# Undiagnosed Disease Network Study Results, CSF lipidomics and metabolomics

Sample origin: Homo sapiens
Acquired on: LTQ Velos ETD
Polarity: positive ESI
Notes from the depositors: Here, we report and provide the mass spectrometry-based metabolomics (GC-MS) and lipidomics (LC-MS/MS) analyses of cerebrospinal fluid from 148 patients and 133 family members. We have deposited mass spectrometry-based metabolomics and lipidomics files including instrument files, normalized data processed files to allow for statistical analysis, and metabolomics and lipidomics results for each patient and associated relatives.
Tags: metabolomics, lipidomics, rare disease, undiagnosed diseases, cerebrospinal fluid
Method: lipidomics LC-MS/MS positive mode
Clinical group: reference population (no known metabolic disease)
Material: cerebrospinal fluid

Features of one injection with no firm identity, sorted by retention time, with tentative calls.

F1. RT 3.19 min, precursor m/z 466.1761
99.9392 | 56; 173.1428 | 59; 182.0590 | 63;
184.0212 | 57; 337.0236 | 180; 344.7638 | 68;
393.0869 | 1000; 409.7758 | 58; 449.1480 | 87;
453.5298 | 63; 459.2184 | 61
No formula scored well. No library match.

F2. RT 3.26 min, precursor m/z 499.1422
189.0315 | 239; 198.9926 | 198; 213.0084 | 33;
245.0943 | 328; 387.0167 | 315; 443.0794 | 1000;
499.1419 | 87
Losses from the precursor: C4H8 to 443.0794. Candidate ion formulas, none certain: C15H32O16P+ (100% of fragment height). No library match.

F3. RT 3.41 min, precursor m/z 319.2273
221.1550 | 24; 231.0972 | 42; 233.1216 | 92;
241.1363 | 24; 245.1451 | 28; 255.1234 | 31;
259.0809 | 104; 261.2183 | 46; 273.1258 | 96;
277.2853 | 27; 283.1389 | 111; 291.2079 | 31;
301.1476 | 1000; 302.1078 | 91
The ion is C20H31O3+. This scan alone may not settle the call. Some main peaks are unassigned, so the spectrum may be mixed.

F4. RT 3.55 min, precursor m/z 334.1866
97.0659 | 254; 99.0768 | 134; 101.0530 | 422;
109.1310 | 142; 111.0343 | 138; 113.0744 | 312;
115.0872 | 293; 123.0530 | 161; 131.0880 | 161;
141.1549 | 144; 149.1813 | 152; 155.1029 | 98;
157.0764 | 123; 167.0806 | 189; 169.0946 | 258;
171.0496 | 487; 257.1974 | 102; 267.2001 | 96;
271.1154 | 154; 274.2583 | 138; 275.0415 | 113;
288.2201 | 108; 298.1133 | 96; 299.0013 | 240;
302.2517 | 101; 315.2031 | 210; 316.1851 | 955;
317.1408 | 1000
The ion is C15H28NO7+. This scan alone may not settle the call. Some main peaks are unassigned, so the spectrum may be mixed.

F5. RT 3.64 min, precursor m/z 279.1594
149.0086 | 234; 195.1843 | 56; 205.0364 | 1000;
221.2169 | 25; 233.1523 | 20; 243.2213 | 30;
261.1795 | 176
The ion is C16H23O4+. This scan alone may not settle the call. Some main peaks are unassigned, so the spectrum may be mixed.

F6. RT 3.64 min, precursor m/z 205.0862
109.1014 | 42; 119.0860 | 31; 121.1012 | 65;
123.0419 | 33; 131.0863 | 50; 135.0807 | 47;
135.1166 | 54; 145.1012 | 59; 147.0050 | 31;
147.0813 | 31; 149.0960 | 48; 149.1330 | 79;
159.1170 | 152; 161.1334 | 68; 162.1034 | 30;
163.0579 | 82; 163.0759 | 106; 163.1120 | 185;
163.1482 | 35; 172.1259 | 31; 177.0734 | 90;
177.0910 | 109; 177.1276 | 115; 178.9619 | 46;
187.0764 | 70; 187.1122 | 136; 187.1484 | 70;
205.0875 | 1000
Best ion formula, uncertain: C12H13O3+. This scan alone may not settle the call.

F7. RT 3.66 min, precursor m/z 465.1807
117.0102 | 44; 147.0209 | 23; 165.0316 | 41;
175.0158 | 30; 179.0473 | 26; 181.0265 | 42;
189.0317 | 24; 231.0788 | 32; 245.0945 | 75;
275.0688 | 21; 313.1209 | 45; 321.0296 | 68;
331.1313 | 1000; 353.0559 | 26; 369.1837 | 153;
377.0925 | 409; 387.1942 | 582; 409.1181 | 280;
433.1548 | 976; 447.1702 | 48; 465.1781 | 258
Losses from the precursor: CH4O to 433.1548, C4H8 to 409.1181. Candidate ion formulas, none certain: C21H29N4O6S+ (97% of fragment height). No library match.

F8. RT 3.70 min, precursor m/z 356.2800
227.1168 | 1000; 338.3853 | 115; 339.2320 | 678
The ion is C20H38NO4+. This scan alone may not settle the call.

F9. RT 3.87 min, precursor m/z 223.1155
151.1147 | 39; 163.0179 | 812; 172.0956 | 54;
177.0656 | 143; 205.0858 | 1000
The ion is C13H19OS+. This scan alone may not settle the call. Some main peaks are unassigned, so the spectrum may be mixed.

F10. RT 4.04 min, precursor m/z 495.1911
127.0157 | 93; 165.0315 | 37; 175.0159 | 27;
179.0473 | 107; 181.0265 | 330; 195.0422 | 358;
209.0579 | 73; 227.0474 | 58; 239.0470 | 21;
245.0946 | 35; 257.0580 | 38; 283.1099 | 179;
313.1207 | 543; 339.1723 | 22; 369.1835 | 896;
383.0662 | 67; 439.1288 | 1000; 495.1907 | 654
Losses from the precursor: C4H8 to 439.1288. Candidate ion formulas, none certain: C21H37O9P2+ (100% of fragment height). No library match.

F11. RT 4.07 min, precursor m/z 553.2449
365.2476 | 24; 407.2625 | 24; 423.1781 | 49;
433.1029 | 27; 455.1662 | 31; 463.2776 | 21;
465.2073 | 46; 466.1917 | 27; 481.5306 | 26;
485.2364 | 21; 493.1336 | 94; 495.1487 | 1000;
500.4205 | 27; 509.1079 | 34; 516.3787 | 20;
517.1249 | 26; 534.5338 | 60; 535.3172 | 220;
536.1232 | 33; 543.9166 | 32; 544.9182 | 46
Best ion formula, uncertain: C29H38NaO9+. This scan alone may not settle the call. Some main peaks are unassigned, so the spectrum may be mixed.

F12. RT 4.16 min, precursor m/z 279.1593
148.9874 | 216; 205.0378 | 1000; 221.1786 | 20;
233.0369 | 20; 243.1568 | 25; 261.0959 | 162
The ion is C16H23O4+. This scan alone may not settle the call. Some main peaks are unassigned, so the spectrum may be mixed.

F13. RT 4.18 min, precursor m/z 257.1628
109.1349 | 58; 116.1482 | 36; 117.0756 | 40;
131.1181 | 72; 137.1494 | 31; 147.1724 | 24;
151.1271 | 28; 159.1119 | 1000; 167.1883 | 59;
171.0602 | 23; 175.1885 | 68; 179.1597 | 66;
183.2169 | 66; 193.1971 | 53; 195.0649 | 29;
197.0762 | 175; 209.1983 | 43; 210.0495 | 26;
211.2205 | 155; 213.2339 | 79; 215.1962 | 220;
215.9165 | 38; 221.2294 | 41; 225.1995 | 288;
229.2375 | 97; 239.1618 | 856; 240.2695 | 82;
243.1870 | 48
Best ion formula, uncertain: C14H22N2NaO+. This ion alone may not settle the call.

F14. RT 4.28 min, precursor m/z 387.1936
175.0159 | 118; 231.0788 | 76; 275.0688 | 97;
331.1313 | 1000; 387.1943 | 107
Losses from the precursor: C4H8 to 331.1313. Candidate ion formulas, none certain: C19H32O6P+ (100% of fragment height). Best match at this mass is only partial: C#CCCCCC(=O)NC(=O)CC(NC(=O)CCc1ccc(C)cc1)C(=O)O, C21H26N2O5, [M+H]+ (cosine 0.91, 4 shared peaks).

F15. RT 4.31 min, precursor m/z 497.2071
97.0050 | 177 "CH6O3P+"; 101.0598 | 33; 117.0101 | 26;
149.0366 | 52 "C5H10O3P+"; 167.0472 | 84 "C5H12O4P+"; 181.0267 | 21;
189.0316 | 200 "C7H10O4P+"; 197.0579 | 496 "C6H14O5P+"; 241.0633 | 135;
245.0944 | 1000; 301.1571 | 369 "C15H26O4P+"; 314.1244 | 31;
363.1570 | 24; 370.1870 | 78; 371.1904 | 32;
391.1085 | 69; 401.2100 | 553 "C20H34O6P+ (CH5O3P lost)"; 409.1188 | 36;
417.1600 | 24; 419.2204 | 154; 440.1326 | 70;
441.1355 | 41; 447.1710 | 121 "C20H33O7P2+ (CH6O2 lost)"; 479.1962 | 20
Best ion formula, uncertain: C21H39O9P2+.

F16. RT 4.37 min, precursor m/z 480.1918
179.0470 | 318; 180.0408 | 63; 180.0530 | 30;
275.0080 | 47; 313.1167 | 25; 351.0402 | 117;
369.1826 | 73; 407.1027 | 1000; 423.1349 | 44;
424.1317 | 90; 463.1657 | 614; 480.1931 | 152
Losses from the precursor: NH3 to 463.1657. Candidate ion formulas, none certain: C29H26N3O4+ (85% of fragment height); C24H31N3NaO4S+ (87% of fragment height). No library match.

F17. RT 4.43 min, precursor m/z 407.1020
141.0703 | 33 "C11H9+"; 165.0315 | 55 "C5H10O4P+"; 177.0315 | 114 "C6H10O4P+";
227.0475 | 25; 239.0473 | 99 "C11H12O4P+"; 275.0088 | 23;
283.1099 | 21; 351.0400 | 725 "C12H17O8P2+ (C4H8 lost)"; 407.1029 | 1000 "C16H25O8P2+ (precursor)"
Best ion formula, uncertain: C16H25O8P2+.
Ranked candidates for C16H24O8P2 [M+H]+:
- COP1(=O)OCC2(CO1)COP(=O)(Oc1ccc(C(C)(C)C)cc1)OC2 (in silico) (0.14)
- other (0.86)

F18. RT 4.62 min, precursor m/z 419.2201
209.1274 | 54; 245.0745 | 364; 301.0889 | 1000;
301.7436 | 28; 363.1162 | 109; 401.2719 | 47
Candidate ion formulas, none certain: C23H32KN4O+ (70% of fragment height). The first would be C23H32N4O as [M+K]+. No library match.

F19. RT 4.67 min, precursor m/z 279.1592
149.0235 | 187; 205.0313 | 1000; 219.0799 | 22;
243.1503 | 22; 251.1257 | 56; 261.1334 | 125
The ion is C16H23O4+. This scan alone may not settle the call. Some main peaks are unassigned, so the spectrum may be mixed.
